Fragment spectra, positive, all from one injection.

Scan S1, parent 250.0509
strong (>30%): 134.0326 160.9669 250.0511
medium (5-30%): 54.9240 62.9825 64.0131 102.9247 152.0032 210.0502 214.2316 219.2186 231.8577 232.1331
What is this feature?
The ion is C7H17KNO4S+. This ion alone may not settle the call. Observed at 6.9 min. CE 35.

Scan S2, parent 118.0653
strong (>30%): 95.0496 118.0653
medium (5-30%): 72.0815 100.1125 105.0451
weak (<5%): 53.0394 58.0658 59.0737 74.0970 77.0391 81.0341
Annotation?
The ion is C8H8N+. Observed at 6.9 min. CE 35.

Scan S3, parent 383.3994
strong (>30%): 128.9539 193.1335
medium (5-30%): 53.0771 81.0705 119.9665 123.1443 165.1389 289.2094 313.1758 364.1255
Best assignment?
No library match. Formula: undetermined. Low-mass fragments fit 165.1389 C10H17N2+, 81.0705 C6H9+. Observed at 7.0 min. CE 35.

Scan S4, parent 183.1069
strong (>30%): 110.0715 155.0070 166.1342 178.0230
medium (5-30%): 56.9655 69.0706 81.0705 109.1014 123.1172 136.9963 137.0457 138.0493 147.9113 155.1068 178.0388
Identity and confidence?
Tentative composition C7H12N5O+. What was isolated is the M+1 isotope of that ion. The spectrum may be mixed. Observed at 7.0 min. CE 35.

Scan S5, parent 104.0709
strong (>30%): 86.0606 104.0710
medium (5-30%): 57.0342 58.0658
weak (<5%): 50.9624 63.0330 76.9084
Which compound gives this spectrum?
[M+H]+ of C4H9NO2, probably 3-aminoisobutanoic acid, CC(CN)C(=O)O. Estimated probability 0.80. Observed at 7.0 min. CE 35.
Candidates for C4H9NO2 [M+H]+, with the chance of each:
- 3-aminoisobutanoic acid, CC(CN)C(=O)O, p=80%
- none of these, p=20%

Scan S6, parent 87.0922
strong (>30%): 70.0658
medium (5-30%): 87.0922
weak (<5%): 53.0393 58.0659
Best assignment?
Likely formula C4H10N2 ([M+H]+, ion C4H11N2+). Estimated probability 0.87. Observed at 7.0 min. CE 35.

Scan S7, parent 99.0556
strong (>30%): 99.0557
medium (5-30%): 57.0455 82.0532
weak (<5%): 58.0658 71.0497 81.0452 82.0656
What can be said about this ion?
Tentative composition C4H7N2O+. Estimated probability 0.78. Observed at 7.1 min. CE 35.

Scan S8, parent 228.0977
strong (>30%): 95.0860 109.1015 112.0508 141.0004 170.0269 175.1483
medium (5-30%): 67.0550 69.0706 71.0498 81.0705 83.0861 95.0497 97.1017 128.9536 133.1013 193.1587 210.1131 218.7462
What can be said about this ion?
Tentatively Deoxycytidine, N=c1ccn(C2CC(O)C(CO)O2)c(O)n1 or a related isomer (C9H13N3O4, [M+H]+). Estimated probability 0.59. The spectrum may be mixed. Observed at 7.1 min. CE 35.
Candidates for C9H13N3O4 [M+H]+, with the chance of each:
- Deoxycytidine, N=c1ccn(C2CC(O)C(CO)O2)c(O)n1, p=35%
- CC1OC(n2ccc(N)nc2=O)C(O)C1O, p=4%
- Pentopyranine-C, N=c1ccn(C2OCC(O)CC2O)c(O)n1, p=3%
- none of these, p=58%

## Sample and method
Acquired on: Q Exactive
Preparation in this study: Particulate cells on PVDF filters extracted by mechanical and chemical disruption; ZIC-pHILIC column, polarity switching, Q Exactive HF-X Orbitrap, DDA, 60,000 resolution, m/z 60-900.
This injection: treatment: unamended control (no labelled homarine); time: 0 hours; setting: Puget Sound seawater, 8 m depth, summer; method: HILIC positive mode DDA; material: marine particulate matter on filter; latitude and longitude as deposited: 48.15 N, 123.01 W
Data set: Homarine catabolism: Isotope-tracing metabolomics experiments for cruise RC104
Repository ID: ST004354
